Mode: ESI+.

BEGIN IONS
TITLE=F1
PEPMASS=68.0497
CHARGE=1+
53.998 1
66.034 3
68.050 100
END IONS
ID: Ion formula C4H6N+; adduct and structure open. A better scan would help confirm this. Elutes at 375 s.

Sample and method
Acquired on: Q-Exactive
Study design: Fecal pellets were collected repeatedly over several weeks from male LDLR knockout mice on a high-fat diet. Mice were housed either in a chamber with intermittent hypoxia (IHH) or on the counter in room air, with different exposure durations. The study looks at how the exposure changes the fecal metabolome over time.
Run type: blank
Data set: Mouse Fecal Metabolites
